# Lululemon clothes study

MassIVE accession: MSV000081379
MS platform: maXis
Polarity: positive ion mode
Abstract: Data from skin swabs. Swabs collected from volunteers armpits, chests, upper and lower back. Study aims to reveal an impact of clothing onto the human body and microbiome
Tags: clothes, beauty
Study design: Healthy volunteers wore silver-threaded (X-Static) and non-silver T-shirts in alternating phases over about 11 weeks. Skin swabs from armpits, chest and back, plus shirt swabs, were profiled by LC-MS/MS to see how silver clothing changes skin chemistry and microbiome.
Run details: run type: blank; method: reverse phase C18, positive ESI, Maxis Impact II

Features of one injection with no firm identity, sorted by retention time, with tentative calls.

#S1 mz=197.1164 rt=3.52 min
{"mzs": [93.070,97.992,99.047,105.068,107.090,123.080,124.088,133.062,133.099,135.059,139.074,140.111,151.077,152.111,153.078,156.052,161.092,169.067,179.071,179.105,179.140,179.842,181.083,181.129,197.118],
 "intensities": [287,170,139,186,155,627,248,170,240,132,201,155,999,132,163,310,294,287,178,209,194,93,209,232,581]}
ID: Neutral losses: H2O to 179.105. Best ion formula, uncertain: C11H17O3+.

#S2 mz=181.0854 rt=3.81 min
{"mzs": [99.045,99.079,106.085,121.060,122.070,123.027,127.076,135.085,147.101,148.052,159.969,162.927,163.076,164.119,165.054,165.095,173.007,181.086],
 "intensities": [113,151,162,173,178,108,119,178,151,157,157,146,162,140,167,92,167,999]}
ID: Neutral losses: H2O to 163.076. Likely formula C10H12O3 ([M+H]+, ion C10H13O3+).

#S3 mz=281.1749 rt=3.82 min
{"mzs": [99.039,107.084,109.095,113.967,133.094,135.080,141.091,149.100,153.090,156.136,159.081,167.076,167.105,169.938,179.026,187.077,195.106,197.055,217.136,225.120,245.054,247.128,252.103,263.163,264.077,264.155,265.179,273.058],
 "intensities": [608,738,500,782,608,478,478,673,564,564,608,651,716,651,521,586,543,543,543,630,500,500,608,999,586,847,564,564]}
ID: Neutral losses: H2O to 263.163. Peaks explained: 263.163 C16H23O3+, 153.090 C9H13O2+, 135.080 C9H11O+, 107.084 C8H11+. Best ion formula, uncertain: C16H25O4+. Some main peaks are unassigned, so the spectrum may be mixed.

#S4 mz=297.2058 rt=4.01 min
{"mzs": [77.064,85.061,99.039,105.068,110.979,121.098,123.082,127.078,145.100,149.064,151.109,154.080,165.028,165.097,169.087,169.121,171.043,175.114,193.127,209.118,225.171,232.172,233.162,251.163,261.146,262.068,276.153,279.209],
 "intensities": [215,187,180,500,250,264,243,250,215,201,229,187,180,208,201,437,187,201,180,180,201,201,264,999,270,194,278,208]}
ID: Neutral losses: C2H6O to 251.163. Small ions: 123.082 C8H11O+.

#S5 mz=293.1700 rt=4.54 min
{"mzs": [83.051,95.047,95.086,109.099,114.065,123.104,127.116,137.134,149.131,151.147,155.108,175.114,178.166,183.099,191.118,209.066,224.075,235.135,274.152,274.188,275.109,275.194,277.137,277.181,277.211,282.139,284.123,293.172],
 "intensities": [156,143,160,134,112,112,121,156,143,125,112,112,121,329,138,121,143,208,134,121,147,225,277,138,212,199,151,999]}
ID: Best ion formula, uncertain: C15H26NaO4+. Another ion of the same compound would help confirm this. Some main peaks are unassigned, so the spectrum may be mixed.

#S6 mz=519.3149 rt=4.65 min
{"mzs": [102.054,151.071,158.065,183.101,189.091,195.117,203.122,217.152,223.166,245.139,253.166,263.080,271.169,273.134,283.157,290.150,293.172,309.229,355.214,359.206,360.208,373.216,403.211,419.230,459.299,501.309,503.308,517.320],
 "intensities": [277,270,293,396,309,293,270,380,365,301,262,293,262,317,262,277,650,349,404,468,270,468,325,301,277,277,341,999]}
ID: Neutral losses: H2O to 501.309. Small ions: 102.054 C4H8NO2+.

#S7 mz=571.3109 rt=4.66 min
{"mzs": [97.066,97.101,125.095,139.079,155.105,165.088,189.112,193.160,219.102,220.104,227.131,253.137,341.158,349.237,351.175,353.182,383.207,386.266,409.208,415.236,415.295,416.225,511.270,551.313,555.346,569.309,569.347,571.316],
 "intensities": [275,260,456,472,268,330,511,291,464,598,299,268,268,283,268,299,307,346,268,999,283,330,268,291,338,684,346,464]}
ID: Small ions: 97.101 C7H13+.

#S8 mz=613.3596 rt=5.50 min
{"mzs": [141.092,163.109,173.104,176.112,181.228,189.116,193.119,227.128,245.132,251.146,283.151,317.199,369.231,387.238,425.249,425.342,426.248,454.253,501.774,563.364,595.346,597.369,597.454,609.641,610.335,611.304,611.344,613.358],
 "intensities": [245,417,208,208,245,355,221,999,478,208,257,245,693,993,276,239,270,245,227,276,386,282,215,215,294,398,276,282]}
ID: Neutral losses: H2O to 595.346. Formula candidates: C33H49N4O7+ (91% of fragment height).

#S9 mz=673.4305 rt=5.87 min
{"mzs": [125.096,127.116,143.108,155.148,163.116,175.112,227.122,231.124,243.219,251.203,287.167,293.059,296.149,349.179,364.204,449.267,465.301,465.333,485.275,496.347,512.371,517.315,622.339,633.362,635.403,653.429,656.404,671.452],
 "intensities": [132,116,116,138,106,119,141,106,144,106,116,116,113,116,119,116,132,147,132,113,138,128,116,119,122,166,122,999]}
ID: Neutral losses: NH3 to 656.404, HF to 653.429.

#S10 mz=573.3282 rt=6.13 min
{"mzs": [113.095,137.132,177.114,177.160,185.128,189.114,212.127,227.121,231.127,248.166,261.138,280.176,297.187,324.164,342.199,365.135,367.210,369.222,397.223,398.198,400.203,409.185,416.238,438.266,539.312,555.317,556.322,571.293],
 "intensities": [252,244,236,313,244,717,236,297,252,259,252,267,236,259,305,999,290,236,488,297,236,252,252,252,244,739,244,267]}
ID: Neutral losses: H2O to 555.317. Formula candidates: C30H45N4O7+ (96% of fragment height).

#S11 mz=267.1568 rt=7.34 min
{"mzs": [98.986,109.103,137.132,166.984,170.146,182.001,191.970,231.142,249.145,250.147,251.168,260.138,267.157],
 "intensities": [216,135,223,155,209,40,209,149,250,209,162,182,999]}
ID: Neutral losses: H2O to 249.145. Small ions: 109.103 C8H13+.

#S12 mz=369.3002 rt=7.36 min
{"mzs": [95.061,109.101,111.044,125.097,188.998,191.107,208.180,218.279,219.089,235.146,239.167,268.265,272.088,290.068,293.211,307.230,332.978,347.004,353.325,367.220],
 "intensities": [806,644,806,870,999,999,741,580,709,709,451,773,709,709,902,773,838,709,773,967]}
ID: Best ion formula, uncertain: C20H42NaO4+. Another ion of the same compound would help confirm this. Some main peaks are unassigned, so the spectrum may be mixed.

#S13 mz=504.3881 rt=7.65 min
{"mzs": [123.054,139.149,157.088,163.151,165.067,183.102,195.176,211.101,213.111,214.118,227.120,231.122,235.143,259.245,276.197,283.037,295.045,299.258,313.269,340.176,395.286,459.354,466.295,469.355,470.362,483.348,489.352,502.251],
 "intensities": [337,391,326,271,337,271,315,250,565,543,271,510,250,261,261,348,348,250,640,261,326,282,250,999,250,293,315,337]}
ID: Neutral losses: H2O + NH3 to 469.355. Small ions: 139.149 C10H19+.

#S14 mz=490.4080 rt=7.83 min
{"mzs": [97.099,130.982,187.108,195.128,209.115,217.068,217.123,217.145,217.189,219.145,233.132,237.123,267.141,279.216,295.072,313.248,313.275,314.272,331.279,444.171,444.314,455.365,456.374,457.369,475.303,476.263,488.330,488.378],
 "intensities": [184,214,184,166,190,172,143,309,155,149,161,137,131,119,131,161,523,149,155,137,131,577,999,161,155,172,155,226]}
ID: Composition C27H56NO6+; not identified further. Another ion of the same compound would help confirm this.

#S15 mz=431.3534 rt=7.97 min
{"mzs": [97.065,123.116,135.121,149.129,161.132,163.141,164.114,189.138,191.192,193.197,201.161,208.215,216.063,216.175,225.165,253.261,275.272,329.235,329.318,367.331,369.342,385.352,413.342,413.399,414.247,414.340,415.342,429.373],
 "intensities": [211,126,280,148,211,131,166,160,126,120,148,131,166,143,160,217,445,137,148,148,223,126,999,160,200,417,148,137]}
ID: Neutral losses: H2O to 413.342, CH2O2 to 385.352. Best ion formula, uncertain: C28H47O3+. Some main peaks are unassigned, so the spectrum may be mixed.
